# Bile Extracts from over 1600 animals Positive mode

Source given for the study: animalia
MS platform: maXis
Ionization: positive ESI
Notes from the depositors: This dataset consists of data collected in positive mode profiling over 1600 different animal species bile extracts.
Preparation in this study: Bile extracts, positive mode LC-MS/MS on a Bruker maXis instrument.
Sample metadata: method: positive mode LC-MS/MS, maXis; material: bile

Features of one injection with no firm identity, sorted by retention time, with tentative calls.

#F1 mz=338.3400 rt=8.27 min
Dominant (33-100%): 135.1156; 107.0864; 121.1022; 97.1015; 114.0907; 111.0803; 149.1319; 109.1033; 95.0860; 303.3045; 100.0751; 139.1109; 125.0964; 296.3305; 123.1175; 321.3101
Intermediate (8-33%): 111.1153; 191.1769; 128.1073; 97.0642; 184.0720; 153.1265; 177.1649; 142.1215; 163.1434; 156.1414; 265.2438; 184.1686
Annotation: Precursor loses H2O + NH3 to 303.3045, C2H2O to 296.3305. By mass alone: 128.1073 C7H14NO+, 125.0964 C8H13O+, 123.1175 C9H15+, 97.1015 C7H13+, 95.0860 C7H11+.

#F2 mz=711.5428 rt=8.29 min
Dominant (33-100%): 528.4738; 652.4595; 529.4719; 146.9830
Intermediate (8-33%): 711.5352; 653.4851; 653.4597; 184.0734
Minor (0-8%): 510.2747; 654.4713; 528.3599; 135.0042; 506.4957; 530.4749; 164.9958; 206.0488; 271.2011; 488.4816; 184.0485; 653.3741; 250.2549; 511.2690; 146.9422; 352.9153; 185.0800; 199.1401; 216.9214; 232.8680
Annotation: Ion formula probably C40H76N2O6P+. This scan alone may not settle the call.

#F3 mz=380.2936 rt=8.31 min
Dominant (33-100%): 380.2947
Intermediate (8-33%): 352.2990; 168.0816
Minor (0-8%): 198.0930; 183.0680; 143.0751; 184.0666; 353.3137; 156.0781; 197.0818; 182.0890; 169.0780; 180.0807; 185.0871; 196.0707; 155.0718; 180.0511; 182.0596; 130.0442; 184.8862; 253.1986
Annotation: Ion formula probably C26H38NO+.

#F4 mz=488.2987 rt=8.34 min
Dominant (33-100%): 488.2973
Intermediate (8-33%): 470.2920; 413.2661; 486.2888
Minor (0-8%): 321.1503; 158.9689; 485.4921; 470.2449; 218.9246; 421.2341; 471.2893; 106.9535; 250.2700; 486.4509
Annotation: Ion formula probably C26H43NNaO6+. This scan alone may not settle the call.

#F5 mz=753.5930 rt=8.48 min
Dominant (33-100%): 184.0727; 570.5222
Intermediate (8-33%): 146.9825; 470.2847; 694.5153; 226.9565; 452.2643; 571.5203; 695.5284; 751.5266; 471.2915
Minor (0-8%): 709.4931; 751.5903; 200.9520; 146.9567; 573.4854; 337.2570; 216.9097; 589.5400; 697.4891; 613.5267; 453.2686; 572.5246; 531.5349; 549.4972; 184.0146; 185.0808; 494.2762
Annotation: Ion formula probably C43H82N2O6P+. This scan alone may not settle the call.
Assigned peaks: m/z 184.0146 C7H7NO3P+ | m/z 184.0727 C5H15NO4P+ | m/z 570.5222 C38H68NO2+ | m/z 694.5153 C40H73NO6P+ (C3H9N lost)

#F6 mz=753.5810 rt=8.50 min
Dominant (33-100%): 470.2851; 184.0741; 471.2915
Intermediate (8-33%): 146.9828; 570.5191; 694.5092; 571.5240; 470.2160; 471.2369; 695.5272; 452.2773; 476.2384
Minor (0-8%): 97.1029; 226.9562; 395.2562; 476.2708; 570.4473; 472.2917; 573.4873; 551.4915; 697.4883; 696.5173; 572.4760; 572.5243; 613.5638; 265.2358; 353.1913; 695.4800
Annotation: Ion formula probably C41H83N2NaO6P+. This scan alone may not settle the call.
Assigned peaks: m/z 146.9828 C4H4O4P+ | m/z 570.5191 C36H69NNaO2+ | m/z 694.5092 C38H74NNaO6P+ (C3H9N lost)

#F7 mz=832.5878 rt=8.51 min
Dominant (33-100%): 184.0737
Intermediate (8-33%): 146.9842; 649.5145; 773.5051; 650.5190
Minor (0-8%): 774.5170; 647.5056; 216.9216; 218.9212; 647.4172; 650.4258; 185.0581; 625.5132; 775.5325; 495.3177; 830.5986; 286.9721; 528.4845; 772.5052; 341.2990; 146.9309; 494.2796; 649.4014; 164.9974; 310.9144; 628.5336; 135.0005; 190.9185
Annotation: Likely the lipid PC 40:7 (C48H82NO8P, [M+H]+). This scan alone may not settle the call.
Assigned peaks: m/z 146.9842 C4H4O4P+ | m/z 184.0737 C5H15NO4P+ | m/z 773.5051 C45H74O8P+ (C3H9N lost)

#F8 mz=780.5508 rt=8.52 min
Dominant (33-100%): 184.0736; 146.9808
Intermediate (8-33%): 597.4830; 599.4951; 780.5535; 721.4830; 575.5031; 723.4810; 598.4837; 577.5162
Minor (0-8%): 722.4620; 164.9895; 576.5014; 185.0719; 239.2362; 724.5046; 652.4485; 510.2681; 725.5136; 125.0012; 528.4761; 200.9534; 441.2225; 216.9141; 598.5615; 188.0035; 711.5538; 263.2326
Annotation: Ion formula probably C42H80NNaO8P+. Likely class: Glycerophospholipids.
Assigned peaks: m/z 146.9808 C2H5NaO4P+ | m/z 239.2362 C16H31O+ | m/z 723.4810 C38H71NNaO8P+• | m/z 780.5535 C42H80NNaO8P+ (precursor)
